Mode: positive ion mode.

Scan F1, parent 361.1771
119.0854 | 43 [C9H11+]; 120.0886 | 5; 163.0755 | 3 [C10H11O2+]; 165.0907 | 4 [C10H13O2+]; 240.2675 | 5; 361.1778 | 100 [C19H30KO4+ precursor]
Annotation: Best ion formula, uncertain: C19H30KO4+. Another ion of the same compound would help confirm this. Observed at 7.0 min.

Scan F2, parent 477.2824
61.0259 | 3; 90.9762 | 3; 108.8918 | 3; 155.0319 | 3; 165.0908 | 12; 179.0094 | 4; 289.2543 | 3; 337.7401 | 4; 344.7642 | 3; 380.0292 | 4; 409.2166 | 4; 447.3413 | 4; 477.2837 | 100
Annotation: The ion is C25H42NaO7+. Another ion of the same compound would help confirm this. Observed at 7.0 min.

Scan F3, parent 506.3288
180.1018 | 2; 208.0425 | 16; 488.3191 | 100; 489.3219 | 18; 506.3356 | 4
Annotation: Mass differences fit H2O to 488.3191. Candidate ion formulas, none certain: C23H49NNaO9+ 0.50; C29H48NO4S+ 0.49. Top candidate: [M+Na]+ of C23H49NO9. If C23H49NNaO9+: assigned ions: 488.3191 C23H47NNaO8+, 208.0425 C4H11NNaO7+. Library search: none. Observed at 7.2 min.

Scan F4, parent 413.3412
57.0705 | 4; 60.0560 | 3; 69.0702 | 11 [C5H9+]; 71.0860 | 3; 81.0700 | 7 [C6H9+]; 82.9451 | 2; 83.0856 | 13 [C6H11+]; 90.9766 | 10; 95.0855 | 8 [C7H11+]; 97.1013 | 8 [C7H13+]; 109.1012 | 7 [C8H13+]; 111.1169 | 4; 123.1168 | 3; 137.1314 | 2; 149.0967 | 3; 151.0754 | 100 [C9H11O2+]; 152.0784 | 3; 165.0912 | 8 [C10H13O2+]; 177.0909 | 50 [C11H13O2+]; 178.0949 | 4; 189.0912 | 7 [C12H13O2+]; 191.1066 | 54 [C12H15O2+]; 203.1069 | 12 [C13H15O2+]; 205.1223 | 34 [C13H17O2+]; 217.1228 | 11 [C14H17O2+]; 231.1370 | 3; 301.1407 | 6; 413.3395 | 12 [C28H45O2+ precursor]
Annotation: [M+H]+ of C28H44O2; a weak lead is CC(C)=CCCC(C)CCCC(C)=CCCC1(C)CCc2cc(O)c(C)c(C)c2O1 or something close to it. Likely class: Prenol lipids. Observed at 7.2 min.
Structure candidates for C28H44O2 [M+H]+, most likely first: CC(C)=CCCC(C)CCCC(C)=CCCC1(C)CCc2cc(O)c(C)c(C)c2O1 (0.37); CC(=CCCC1(C)CCc2c(C)c(O)cc(C)c2O1)CCC=C(C)CCCC(C)C (0.20); C=CC(C(C)CCC=C(C)CCCC(C)C)C1(C)CCc2c(C)c(O)cc(C)c2O1 (0.03); something else (0.40)

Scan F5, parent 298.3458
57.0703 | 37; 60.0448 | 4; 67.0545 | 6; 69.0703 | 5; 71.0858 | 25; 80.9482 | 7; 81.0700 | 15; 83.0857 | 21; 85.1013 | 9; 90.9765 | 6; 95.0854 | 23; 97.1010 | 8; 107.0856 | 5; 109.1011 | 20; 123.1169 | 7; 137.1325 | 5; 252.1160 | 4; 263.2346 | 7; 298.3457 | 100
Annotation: The ion is C20H44N+. Observed at 7.3 min.

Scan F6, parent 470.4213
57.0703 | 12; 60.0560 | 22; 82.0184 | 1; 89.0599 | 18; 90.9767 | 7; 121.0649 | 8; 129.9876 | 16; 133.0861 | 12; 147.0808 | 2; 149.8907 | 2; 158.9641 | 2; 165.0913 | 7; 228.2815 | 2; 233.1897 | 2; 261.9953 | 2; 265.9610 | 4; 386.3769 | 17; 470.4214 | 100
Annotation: Low-mass fragments fit 133.0861 C6H13O3+, 121.0649 C8H9O+, 89.0599 C4H9O2+, 57.0703 C4H9+. Possible markers: 133.0861 (polyethylene glycol unit), 89.0599 (polyethylene glycol unit). No confident formula. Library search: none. Observed at 7.3 min.

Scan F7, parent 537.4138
55.0548 | 13 [C4H7+]; 67.0544 | 64 [C5H7+]; 69.0702 | 20 [C5H9+]; 71.0859 | 13 [C5H11+]; 79.0541 | 14 [C6H7+]; 81.0701 | 91 [C6H9+]; 83.0854 | 16 [C6H11+]; 85.1012 | 13 [C6H13+]; 90.9766 | 38; 93.0699 | 40 [C7H9+]; 95.0856 | 100 [C7H11+]; 97.1011 | 13 [C7H13+]; 107.0855 | 35 [C8H11+]; 109.1012 | 40 [C8H13+]; 113.0962 | 13 [C7H13O+]; 119.0858 | 17 [C9H11+]; 121.1013 | 35 [C9H13+]; 123.1166 | 32 [C9H15+]; 128.9532 | 16; 129.9875 | 63; 133.1013 | 14 [C10H13+]; 135.1172 | 15 [C10H15+]; 137.1331 | 13 [C10H17+]; 145.1017 | 13 [C11H13+]; 163.1483 | 13 [C12H19+]; 265.9629 | 16; 279.2301 | 17; 501.3949 | 20 [C32H53O4+]
Annotation: Best ion formula, uncertain: C32H57O6+. Another ion of the same compound would help confirm this. Observed at 7.6 min.

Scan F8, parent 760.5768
57.0702 | 19 [C4H9+]; 65.8810 | 2; 69.0699 | 3; 71.0858 | 22 [C5H11+]; 73.0651 | 4 [C4H9O+]; 80.9479 | 4; 85.1013 | 11 [C6H13+]; 87.0440 | 6 [C4H7O2+]; 89.0597 | 100 [C4H9O2+]; 90.9766 | 14; 97.1011 | 5 [C7H13+]; 111.1168 | 3; 117.0910 | 4 [C6H13O2+]; 133.0860 | 45 [C6H13O3+]; 158.9644 | 11; 177.1121 | 11 [C8H17O4+]; 216.9229 | 17; 226.9517 | 24; 257.0544 | 3; 295.7137 | 3; 741.4144 | 3
Annotation: [M+NH4]+ of C38H78O13; a weak lead is CCCCCCCCCCCCCCOCCOCCOCCOCCOCCOCCOCCOCCOCCOCCOCCOCCO or something close to it. Likely class: Organooxygen compounds. Observed at 7.6 min.
Structure candidates for C38H78O13 [M+NH4]+, most likely first: CCCCCCCCCCCCCCOCCOCCOCCOCCOCCOCCOCCOCCOCCOCCOCCOCCO (0.53); something else (0.47)

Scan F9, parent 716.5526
57.0703 | 20 [C4H9+]; 69.0701 | 5 [C5H9+]; 71.0858 | 24 [C5H11+]; 73.0652 | 11 [C4H9O+]; 83.0856 | 3; 85.1012 | 15 [C6H13+]; 87.0441 | 10 [C4H7O2+]; 89.0597 | 100 [C4H9O2+]; 97.1012 | 5 [C7H13+]; 111.1167 | 2; 117.0909 | 9 [C6H13O2+]; 133.0858 | 44 [C6H13O3+]; 177.1119 | 13 [C8H17O4+]; 285.2784 | 3; 447.3465 | 3
Annotation: [M+NH4]+ of C36H74O12; a weak lead is CCCCCCCCCCCCCCOCCOCCOCCOCCOCCOCCOCCOCCOCCOCCOCCO or something close to it. Likely class: Organooxygen compounds. Observed at 7.6 min.
Structure candidates for C36H74O12 [M+NH4]+, most likely first: CCCCCCCCCCCCCCOCCOCCOCCOCCOCCOCCOCCOCCOCCOCCOCCO (0.57); something else (0.43)

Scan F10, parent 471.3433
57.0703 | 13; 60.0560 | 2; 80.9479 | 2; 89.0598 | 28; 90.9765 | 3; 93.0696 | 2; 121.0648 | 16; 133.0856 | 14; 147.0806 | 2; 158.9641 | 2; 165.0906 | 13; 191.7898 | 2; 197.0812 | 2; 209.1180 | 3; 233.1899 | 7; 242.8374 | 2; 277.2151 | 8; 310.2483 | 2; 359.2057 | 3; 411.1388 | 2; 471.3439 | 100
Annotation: Low-mass fragments fit 121.0648 C8H9O+, 93.0696 C7H9+, 89.0598 C4H9O2+, 57.0703 C4H9+. Possible markers: 89.0598 (polyethylene glycol unit). Candidate ion formulas, none certain: C25H47N2O6+ 0.17. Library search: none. Observed at 7.6 min.

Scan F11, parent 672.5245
57.0703 | 22 [C4H9+]; 69.0701 | 4; 71.0858 | 23 [C5H11+]; 73.0650 | 9 [C4H9O+]; 83.0855 | 4 [C6H11+]; 85.1013 | 17 [C6H13+]; 87.0441 | 7 [C4H7O2+]; 89.0597 | 100 [C4H9O2+]; 97.1011 | 4 [C7H13+]; 107.0703 | 2; 111.1169 | 4 [C8H15+]; 117.0909 | 7 [C6H13O2+]; 133.0859 | 47 [C6H13O3+]; 177.1121 | 12 [C8H17O4+]; 221.1384 | 2; 447.3477 | 5
Annotation: [M+NH4]+ of C34H70O11; a weak lead is CCCCCCCCCCCCCCOCCOCCOCCOCCOCCOCCOCCOCCOCCOCCO or something close to it. Observed at 7.6 min.
Structure candidates for C34H70O11 [M+NH4]+, most likely first: CCCCCCCCCCCCCCOCCOCCOCCOCCOCCOCCOCCOCCOCCOCCO (0.60); something else (0.40)

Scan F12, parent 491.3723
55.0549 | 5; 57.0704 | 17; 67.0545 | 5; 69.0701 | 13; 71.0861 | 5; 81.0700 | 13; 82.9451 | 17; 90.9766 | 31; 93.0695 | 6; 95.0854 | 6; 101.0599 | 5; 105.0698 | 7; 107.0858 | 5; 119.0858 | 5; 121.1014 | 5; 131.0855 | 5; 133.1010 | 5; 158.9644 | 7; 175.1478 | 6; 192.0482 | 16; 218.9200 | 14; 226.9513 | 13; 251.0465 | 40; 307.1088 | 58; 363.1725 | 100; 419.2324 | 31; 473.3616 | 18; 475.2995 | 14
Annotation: Mass differences fit H2O to 473.3616. Low-mass fragments fit 121.1014 C9H13+, 105.0698 C8H9+, 95.0854 C7H11+, 93.0695 C7H9+, 81.0700 C6H9+, 69.0701 C5H9+, 67.0545 C5H7+, 57.0704 C4H9+. No confident formula. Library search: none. Observed at 7.7 min.

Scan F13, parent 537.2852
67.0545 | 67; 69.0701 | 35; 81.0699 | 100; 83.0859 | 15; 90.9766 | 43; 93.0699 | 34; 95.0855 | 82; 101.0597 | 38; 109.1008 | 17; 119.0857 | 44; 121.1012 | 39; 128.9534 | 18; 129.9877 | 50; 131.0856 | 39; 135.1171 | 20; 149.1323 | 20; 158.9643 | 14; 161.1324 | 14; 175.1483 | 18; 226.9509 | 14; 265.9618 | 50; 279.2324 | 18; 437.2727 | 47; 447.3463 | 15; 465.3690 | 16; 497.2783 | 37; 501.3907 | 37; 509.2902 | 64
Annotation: Mass differences fit CO to 509.2902. Low-mass fragments fit 161.1324 C12H17+, 149.1323 C11H17+, 135.1171 C10H15+, 131.0856 C10H11+, 121.1012 C9H13+, 119.0857 C9H11+, 109.1008 C8H13+, 101.0597 C5H9O2+, 95.0855 C7H11+, 93.0699 C7H9+, 83.0859 C6H11+, 81.0699 C6H9+, 69.0701 C5H9+, 67.0545 C5H7+. No confident formula. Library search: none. Observed at 7.7 min.

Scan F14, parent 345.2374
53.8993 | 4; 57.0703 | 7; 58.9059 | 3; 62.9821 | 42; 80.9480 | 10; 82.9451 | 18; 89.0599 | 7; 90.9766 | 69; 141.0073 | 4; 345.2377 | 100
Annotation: Low-mass fragments fit 89.0599 C4H9O2+, 57.0703 C4H9+. No confident formula. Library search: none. Observed at 7.7 min.

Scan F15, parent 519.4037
57.0704 | 25 [C4H9+]; 60.0560 | 100; 67.0545 | 29 [C5H7+]; 69.0699 | 17 [C5H9+]; 81.0700 | 85 [C6H9+]; 85.1012 | 14 [C6H13+]; 90.9770 | 14; 93.0699 | 25 [C7H9+]; 95.0855 | 57 [C7H11+]; 97.1014 | 15 [C7H13+]; 105.0695 | 17 [C8H9+]; 107.0855 | 21 [C8H11+]; 109.1013 | 51 [C8H13+]; 119.0855 | 15 [C9H11+]; 121.1012 | 19 [C9H13+]; 149.0957 | 18 [C10H13O+]; 149.1327 | 15 [C11H17+]; 163.1481 | 14 [C12H19+]; 248.9592 | 14; 251.0461 | 22; 251.1378 | 13; 254.2111 | 57; 307.1087 | 25; 325.2472 | 28; 363.1724 | 57; 419.2362 | 18; 447.3502 | 24; 501.3905 | 22
Annotation: Best ion formula, uncertain: C32H55O5+. Observed at 7.7 min.

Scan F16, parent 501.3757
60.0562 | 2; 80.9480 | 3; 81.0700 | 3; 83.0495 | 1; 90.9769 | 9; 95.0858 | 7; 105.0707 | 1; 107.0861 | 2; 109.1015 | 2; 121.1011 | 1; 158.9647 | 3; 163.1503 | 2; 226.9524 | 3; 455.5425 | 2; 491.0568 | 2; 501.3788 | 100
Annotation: Best ion formula, uncertain: C31H50NO4+. What was isolated is the M+1 isotope of that ion. Observed at 7.8 min.

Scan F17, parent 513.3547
89.0594 | 3; 90.9767 | 22; 128.0708 | 3; 142.0264 | 100 [C6H6O4+•]; 164.1570 | 3; 191.0659 | 3; 238.1056 | 3; 280.1516 | 3; 294.7441 | 3; 331.9374 | 3; 495.3438 | 5 [C30H48NaO4+]; 513.3543 | 91 [C30H50NaO5+ precursor]
Annotation: [M+Na]+ of C30H50O5; best candidate, uncertain: Cycloastragenol, CC(C)(O)C1CCC(C)(C2C(O)CC3(C)C4CC(O)C5C(C)(C)C(O)CCC56CC46CCC23C)O1. Observed at 7.8 min.
Structure candidates for C30H50O5 [M+Na]+, most likely first: Cycloastragenol, CC(C)(O)C1CCC(C)(C2C(O)CC3(C)C4CC(O)C5C(C)(C)C(O)CCC56CC46CCC23C)O1 (0.53); something else (0.47)

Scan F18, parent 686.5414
57.0704 | 25 [C4H9+]; 59.0158 | 2; 59.0496 | 4; 71.0858 | 29 [C5H11+]; 73.0653 | 10 [C4H9O+]; 74.9887 | 2; 83.0856 | 6 [C6H11+]; 85.1013 | 17 [C6H13+]; 87.0441 | 12 [C4H7O2+]; 89.0598 | 100 [C4H9O2+]; 90.9767 | 3; 107.0699 | 5 [C4H11O3+]; 117.0912 | 12 [C6H13O2+]; 133.0859 | 53 [C6H13O3+]; 150.0595 | 3; 158.9642 | 4; 177.1125 | 20 [C8H17O4+]; 300.8120 | 3; 474.3403 | 3; 570.0095 | 4; 603.4521 | 3; 643.2924 | 3
Annotation: [M+NH4]+ of C35H72O11; a weak lead is CCCCCCCCCCCCCCCOCCOCCOCCOCCOCCOCCOCCOCCOCCOCCO or something close to it. Likely class: Organooxygen compounds. Observed at 8.0 min.
Structure candidates for C35H72O11 [M+NH4]+, most likely first: CCCCCCCCCCCCCCCOCCOCCOCCOCCOCCOCCOCCOCCOCCOCCO (0.40); something else (0.60)

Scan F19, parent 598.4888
57.0703 | 31 [C4H9+]; 64.9779 | 8; 71.0859 | 21 [C5H11+]; 73.0650 | 4; 74.9729 | 3; 85.1013 | 16 [C6H13+]; 86.0972 | 3; 87.0439 | 4; 89.0598 | 100; 90.9768 | 13; 133.0860 | 54; 177.1126 | 16; 200.9532 | 3; 336.3468 | 3; 447.3481 | 5; 476.6701 | 4
Annotation: [M+NH4]+ of C31H64O9; a weak lead is CCCCCCCCCCCCCCCOCCOCCOCCOCCOCCOCCOCCOCCO or something close to it. Observed at 8.1 min.
Structure candidates for C31H64O9 [M+NH4]+, most likely first: CCCCCCCCCCCCCCCOCCOCCOCCOCCOCCOCCOCCOCCO (0.62); something else (0.38)

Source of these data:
Source: Homo sapiens
MS platform: Q Exactive
Preparation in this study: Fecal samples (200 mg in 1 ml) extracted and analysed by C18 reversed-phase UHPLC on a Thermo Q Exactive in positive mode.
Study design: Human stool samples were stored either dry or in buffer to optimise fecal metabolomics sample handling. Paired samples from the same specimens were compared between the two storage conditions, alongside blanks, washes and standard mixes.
Treatment: stored in buffer
Method: C18 RP UHPLC positive, Q Exactive
Material: stool
Data set: Neurogerm Core buffer-stored samples.
Tags: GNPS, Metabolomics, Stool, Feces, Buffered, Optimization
